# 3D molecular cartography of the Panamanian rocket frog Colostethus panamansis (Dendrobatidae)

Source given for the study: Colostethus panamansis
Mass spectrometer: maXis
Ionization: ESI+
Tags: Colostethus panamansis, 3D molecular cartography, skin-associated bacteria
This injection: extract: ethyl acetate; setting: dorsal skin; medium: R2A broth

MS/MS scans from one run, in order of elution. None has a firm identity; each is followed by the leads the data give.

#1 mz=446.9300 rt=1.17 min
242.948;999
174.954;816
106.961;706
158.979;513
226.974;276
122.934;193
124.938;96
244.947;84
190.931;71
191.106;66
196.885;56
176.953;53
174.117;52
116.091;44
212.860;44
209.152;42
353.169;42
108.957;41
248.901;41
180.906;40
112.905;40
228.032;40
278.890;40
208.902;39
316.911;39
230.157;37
Reads as inorganic or metal-containing ion.

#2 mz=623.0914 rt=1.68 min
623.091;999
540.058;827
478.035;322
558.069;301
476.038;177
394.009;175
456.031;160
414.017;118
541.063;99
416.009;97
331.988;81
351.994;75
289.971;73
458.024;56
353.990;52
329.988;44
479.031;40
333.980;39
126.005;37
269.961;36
Candidate ion formulas, none certain: C26H23O18+, score 0.24.

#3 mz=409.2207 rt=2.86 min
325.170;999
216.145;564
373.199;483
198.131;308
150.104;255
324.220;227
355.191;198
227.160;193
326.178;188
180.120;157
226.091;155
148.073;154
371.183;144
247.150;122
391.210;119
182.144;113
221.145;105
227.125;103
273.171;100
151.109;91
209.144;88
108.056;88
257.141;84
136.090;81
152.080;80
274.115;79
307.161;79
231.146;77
Losses from the precursor: H2O to 391.210, 2 H2O to 373.199, 3 H2O to 355.191.

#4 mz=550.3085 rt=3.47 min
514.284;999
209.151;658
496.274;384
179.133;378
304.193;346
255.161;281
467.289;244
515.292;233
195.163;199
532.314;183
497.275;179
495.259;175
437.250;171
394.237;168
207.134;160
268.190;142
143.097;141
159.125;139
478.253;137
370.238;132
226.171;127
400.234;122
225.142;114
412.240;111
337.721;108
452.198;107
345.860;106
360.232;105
Losses from the precursor: 2 H2O to 514.284, 3 H2O to 496.274.

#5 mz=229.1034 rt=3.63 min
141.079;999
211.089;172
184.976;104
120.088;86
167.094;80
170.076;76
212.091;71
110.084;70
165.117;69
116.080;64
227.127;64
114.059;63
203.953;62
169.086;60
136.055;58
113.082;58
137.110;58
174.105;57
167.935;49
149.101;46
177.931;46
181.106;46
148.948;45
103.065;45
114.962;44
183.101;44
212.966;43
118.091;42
Small ions: 116.080 C4H10N3O+. Candidate ion formulas, none certain: C10H17N2O2S+, score 0.32.

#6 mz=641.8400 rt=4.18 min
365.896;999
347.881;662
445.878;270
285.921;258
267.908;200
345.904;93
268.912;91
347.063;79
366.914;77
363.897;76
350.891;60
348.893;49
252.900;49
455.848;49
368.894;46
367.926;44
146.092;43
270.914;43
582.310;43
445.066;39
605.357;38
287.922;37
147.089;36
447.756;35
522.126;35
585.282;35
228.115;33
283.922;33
Reads as inorganic or metal-containing ion. A better scan would help confirm this.

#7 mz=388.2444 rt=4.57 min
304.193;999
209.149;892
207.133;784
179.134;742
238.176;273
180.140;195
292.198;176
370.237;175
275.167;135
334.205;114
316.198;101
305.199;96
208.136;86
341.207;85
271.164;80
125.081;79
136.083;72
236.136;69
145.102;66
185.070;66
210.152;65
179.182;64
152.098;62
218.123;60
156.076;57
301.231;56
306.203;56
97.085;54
Losses from the precursor: H2O to 370.237. Candidate ion formulas, none certain: C18H34N3O6+, score 0.41.

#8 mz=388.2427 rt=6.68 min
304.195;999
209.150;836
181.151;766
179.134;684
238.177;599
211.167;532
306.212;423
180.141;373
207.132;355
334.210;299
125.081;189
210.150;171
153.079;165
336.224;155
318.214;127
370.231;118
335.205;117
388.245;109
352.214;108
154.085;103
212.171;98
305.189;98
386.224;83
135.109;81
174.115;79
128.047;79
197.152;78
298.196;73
Losses from the precursor: H2O to 370.231, 3 H2O to 334.210.

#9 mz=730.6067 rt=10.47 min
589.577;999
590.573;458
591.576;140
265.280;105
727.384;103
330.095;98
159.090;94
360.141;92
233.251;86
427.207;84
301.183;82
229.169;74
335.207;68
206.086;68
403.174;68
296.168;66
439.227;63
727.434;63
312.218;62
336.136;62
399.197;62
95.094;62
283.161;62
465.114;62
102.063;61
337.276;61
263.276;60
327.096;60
Candidate ion formulas, none certain: C42H85NO6P+, score 0.17.

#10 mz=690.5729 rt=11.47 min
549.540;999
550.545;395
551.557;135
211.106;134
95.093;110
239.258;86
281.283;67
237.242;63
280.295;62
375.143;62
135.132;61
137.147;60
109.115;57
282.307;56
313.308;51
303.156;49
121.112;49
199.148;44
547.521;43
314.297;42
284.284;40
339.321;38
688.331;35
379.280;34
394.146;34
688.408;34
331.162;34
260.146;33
Candidate ion formulas, none certain: C42H76NO6+, score 0.08.

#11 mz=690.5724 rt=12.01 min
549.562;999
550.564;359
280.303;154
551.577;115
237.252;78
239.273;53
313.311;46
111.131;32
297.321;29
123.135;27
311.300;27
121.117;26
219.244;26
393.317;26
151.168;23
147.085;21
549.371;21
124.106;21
Candidate ion formulas, none certain: C42H76NO6+, score 0.11.

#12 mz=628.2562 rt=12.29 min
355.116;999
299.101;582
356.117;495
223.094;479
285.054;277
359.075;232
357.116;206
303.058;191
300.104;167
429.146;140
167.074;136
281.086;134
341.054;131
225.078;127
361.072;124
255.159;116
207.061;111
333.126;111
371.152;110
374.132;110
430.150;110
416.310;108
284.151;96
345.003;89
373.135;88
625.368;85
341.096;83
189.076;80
Candidate ion formulas, none certain: C36H38NO9+, score 0.12.

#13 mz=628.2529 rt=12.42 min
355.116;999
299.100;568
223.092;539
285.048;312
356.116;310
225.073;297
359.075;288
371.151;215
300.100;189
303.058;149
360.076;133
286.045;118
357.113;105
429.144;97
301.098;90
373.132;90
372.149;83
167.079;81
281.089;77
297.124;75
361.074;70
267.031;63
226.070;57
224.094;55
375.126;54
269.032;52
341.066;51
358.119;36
Reads as siloxane background ion. A better scan would help confirm this.

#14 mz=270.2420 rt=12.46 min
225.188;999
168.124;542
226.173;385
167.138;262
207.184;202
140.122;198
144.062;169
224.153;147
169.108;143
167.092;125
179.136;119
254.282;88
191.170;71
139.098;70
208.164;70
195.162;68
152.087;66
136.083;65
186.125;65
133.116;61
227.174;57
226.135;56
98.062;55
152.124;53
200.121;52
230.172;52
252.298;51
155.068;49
Tentative composition C16H32NO2+. A better scan would help confirm this. Much of the strong signal is not assigned to this ion.

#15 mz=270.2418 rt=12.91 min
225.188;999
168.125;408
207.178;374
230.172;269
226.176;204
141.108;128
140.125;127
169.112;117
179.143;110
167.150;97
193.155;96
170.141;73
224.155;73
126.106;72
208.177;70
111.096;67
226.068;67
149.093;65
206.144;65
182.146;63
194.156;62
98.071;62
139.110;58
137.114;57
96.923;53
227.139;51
Tentative composition C16H32NO2+. A better scan would help confirm this. Much of the strong signal is not assigned to this ion.
